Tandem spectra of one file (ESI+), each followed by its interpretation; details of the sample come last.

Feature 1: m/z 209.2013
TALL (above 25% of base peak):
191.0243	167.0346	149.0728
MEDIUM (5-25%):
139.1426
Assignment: The ion is C13H25N2+. A better scan would help confirm this. Much of the strong signal is not assigned to this ion. RT = 4445 s

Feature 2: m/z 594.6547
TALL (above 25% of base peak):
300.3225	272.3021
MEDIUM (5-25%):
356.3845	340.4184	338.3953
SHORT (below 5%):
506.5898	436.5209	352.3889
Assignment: The ion is C40H84NO+. A better scan would help confirm this. Much of the strong signal is not assigned to this ion. RT = 4449 s

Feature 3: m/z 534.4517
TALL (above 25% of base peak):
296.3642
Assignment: Best ion formula, uncertain: C33H60NO4+. A better scan would help confirm this. RT = 4450 s

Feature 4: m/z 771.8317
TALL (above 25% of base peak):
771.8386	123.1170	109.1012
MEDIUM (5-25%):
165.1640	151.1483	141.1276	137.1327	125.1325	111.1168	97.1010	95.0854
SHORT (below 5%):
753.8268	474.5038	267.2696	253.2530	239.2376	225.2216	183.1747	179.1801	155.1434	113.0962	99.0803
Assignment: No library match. No confident formula. Fragments with one fitting formula: 165.1640 C12H21+, 151.1483 C11H19+, 137.1327 C10H17+, 123.1170 C9H15+, 111.1168 C8H15+, 109.1012 C8H13+, 97.1010 C7H13+, 95.0854 C7H11+. RT = 4453 s

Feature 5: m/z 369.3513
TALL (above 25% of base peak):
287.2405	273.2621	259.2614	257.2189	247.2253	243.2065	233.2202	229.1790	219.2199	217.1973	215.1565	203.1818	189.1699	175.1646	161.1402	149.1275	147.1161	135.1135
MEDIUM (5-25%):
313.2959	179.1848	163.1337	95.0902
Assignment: The ion is C27H45+. A better scan would help confirm this. Much of the strong signal is not assigned to this ion. RT = 4488 s

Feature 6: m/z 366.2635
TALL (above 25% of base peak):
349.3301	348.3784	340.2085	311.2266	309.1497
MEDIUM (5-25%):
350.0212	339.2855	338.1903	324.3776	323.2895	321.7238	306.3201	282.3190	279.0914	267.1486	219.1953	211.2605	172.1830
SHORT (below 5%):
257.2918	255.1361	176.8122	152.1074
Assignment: Best ion formula, uncertain: C21H36NO4+. Much of the strong signal is not assigned to this ion. RT = 4489 s

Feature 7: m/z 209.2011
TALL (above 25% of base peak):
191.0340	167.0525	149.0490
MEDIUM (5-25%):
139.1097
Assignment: Likely siloxane background ion. A better scan would help confirm this. RT = 4503 s

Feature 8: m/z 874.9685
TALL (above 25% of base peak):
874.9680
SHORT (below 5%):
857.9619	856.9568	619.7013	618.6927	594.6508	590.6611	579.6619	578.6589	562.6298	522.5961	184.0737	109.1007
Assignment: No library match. No confident formula. Mass differences fit H2O to 856.9568. Fragments with one fitting formula: 109.1007 C8H13+. RT = 4503 s

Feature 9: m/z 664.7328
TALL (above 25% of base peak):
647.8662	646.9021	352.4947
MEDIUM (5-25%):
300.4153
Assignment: Likely inorganic or metal-containing ion. A better scan would help confirm this. RT = 4518 s

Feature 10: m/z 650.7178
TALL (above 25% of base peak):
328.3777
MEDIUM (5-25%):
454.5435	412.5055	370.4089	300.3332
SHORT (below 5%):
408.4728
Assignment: Best ion formula, uncertain: C44H92NO+. A better scan would help confirm this. Much of the strong signal is not assigned to this ion. RT = 4522 s

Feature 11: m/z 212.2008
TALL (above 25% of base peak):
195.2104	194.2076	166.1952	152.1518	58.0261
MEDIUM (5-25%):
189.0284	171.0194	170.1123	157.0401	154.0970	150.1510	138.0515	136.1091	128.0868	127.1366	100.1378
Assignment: Best ion formula, uncertain: C13H26NO+. Much of the strong signal is not assigned to this ion. RT = 4541 s

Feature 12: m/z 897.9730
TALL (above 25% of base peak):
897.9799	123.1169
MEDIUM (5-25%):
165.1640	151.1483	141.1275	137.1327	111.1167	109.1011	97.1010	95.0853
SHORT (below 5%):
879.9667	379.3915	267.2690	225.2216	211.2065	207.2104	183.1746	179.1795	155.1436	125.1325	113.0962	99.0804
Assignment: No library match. No confident formula. Fragments with one fitting formula: 165.1640 C12H21+, 151.1483 C11H19+, 137.1327 C10H17+, 123.1169 C9H15+, 111.1167 C8H15+, 109.1011 C8H13+, 97.1010 C7H13+, 95.0853 C7H11+. RT = 4559 s

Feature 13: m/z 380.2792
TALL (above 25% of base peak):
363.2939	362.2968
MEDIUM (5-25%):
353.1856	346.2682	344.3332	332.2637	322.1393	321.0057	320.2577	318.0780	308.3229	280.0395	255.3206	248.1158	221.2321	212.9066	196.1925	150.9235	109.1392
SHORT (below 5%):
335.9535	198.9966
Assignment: Best ion formula, uncertain: C22H38NO4+. Much of the strong signal is not assigned to this ion. RT = 4561 s

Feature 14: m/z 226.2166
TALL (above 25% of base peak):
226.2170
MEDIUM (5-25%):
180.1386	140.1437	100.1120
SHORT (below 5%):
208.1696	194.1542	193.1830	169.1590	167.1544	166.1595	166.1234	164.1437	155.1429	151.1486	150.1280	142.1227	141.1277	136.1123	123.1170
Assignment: Best ion formula, uncertain: C14H28NO+. RT = 4563 s

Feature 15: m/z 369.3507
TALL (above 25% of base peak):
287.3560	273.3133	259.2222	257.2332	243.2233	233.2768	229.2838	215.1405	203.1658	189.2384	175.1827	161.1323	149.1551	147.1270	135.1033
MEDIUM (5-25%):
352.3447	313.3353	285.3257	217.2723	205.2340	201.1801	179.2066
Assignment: The ion is C27H45+. A better scan would help confirm this. Much of the strong signal is not assigned to this ion. RT = 4584 s

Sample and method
Sample origin: Homo sapiens
Acquired on: LTQ Orbitrap Velos
Study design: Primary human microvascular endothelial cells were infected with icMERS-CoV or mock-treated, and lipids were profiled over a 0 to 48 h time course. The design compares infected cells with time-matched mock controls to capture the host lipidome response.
Sample metadata: extract: MPLEx chloroform phase (lipids); treatment: mock infection; method: lipidomics, positive mode, HSS T3 column, LTQ Orbitrap Velos; time: 0 h; material: primary human microvascular endothelial cells
Dataset: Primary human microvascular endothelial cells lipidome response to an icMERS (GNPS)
